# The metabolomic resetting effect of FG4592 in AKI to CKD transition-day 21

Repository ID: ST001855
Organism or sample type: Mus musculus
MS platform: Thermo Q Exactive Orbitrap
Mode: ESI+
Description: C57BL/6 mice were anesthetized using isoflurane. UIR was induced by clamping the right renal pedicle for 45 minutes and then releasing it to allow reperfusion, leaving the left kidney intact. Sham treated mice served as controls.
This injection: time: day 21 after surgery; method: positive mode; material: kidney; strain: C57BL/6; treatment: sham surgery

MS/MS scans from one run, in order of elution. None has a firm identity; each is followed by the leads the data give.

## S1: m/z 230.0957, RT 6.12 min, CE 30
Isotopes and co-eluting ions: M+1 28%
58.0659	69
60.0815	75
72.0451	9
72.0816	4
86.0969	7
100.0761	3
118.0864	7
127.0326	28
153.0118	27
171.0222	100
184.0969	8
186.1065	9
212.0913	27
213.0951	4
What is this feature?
Losses from the precursor: C3H9N to 171.0222. Fragments with one fitting formula: 118.0864 C5H12NO2+, 86.0969 C5H12N+, 72.0451 C3H6NO+. No confident formula. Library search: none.

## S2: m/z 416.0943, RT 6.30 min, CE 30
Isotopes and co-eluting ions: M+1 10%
70.0657	15	C4H8N+
84.0813	11	C5H10N+
86.0970	11	C5H12N+
120.0810	26	C8H10N+
122.0272	27	C3H8NO2S+
147.0228	10
151.9834	34	C3H6NO2S2+
166.0862	17	C9H12NO2+
195.0264	12
241.0300	24
249.0689	6	C12H13N2O2S+ (loss of C4H9NO4S)
263.1023	31	C13H15N2O4+ (loss of C3H7NO2S2)
295.0746	100	C13H15N2O4S+ (loss of C3H7NO2S)
296.0780	11
Identity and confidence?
Ion formula probably C16H22N3O6S2+. Confidence 0.58.
Candidates for C16H21N3O6S2 [M+H]+, with the chance of each: 0.13 NC(CSSCC(NC(=O)C(Cc1ccccc1)NC=O)C(=O)O)C(=O)O (in silico); 0.87 not listed

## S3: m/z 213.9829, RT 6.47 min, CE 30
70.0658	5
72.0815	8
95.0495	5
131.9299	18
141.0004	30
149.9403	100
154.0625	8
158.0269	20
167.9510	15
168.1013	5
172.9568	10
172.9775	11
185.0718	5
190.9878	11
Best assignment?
Reads as iron adduct ion (FeC6H9N3Cl+). Confidence 0.69. The spectrum may be mixed.

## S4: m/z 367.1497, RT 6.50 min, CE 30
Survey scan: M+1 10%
70.0658	28	C4H8N+
129.1025	13	C6H13N2O+
130.0652	20	C9H8N+
132.0807	16	C9H10N+
144.0806	29	C10H10N+
156.0807	29	C11H10N+
188.0707	100	C11H10NO2+ (loss of C6H13NO5)
202.0863	17	C12H12NO2+ (loss of C5H11NO5)
218.0655	21	C8H12NO6+ (loss of C9H11NO)
229.0968	78	C13H13N2O2+ (loss of C4H10O5)
258.1133	28	C15H16NO3+ (loss of C2H7NO4)
276.1215	23
332.1122	47
349.1389	13
Best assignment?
Likely 1-beta-D-Glucopyranosyl-L-tryptophan, NC(Cc1cn(C2OC(CO)C(O)C(O)C2O)c2ccccc12)C(=O)O or a close isomer (C17H22N2O7, [M+H]+). Confidence 0.84.
Candidates for C17H22N2O7 [M+H]+, with the chance of each: 0.30 Tryptophan 2-C-mannoside, NC(Cc1c(C2OC(CO)C(O)C(O)C2O)[nH]c2ccccc12)C(=O)O; 0.22 1-beta-D-Glucopyranosyl-L-tryptophan, NC(Cc1cn(C2OC(CO)C(O)C(O)C2O)c2ccccc12)C(=O)O; 0.03 O=C(O)C1Cc2c([nH]c3ccccc23)C(C(O)C(O)C(O)C(O)CO)N1; 0.45 not listed

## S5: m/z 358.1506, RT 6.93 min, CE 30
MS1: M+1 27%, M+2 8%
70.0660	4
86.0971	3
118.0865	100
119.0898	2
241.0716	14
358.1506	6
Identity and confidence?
Fragments with one fitting formula: 118.0865 C5H12NO2+. No confident formula. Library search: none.

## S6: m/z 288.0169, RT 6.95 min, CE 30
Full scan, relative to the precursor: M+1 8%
70.0656	5
86.0970	14
102.0916	8
127.0865	2
131.0493	6	C9H7O+ (loss of CH3NO6S)
162.0549	36	C9H8NO2+ (loss of CH2O5S)
183.0288	62	C8H7O5+ (loss of C2H3NO2S)
184.0322	8
186.0160	3
199.1442	9
241.1549	5
242.0117	100	C9H8NO5S+ (loss of CH2O2)
243.0135	5
Annotation?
C10H10NO7S+; most likely C10H9NO7S as [M+H]+. No structure assigned. Confidence 0.89.
Candidates for C10H9NO7S [M+H]+, with the chance of each: 0.14 O=C(O)CC1C(=O)Nc2ccc(OS(=O)(=O)O)cc21 (in silico); 0.86 not listed

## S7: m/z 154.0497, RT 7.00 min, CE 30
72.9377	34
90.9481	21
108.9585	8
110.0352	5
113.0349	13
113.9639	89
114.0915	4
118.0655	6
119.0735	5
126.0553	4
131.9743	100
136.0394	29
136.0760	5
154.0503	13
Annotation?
C7H8NO3+; most likely C7H7NO3 as [M+H]+. No structure assigned. Some main peaks are unassigned, so the spectrum may be mixed. The spectrum may be mixed.

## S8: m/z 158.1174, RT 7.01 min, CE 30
55.0550	20	C4H7+ (loss of C4H9NO2)
55.9352	6
70.0657	5	C4H8N+ (loss of C4H8O2)
83.0496	100	C5H7O+ (loss of C3H9NO)
84.0530	4
112.0759	17	C6H10NO+ (loss of C2H6O)
112.1124	6	C7H14N+ (loss of CH2O2)
116.0708	3
125.0026	13
128.9507	7
135.9453	3
146.9612	12
153.9558	6
158.1176	8	C8H16NO2+ (precursor)
Which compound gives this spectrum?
Ion formula probably C8H16NO2+. This spectrum alone may not be enough to confirm it. Confidence 0.82. The spectrum may be mixed.
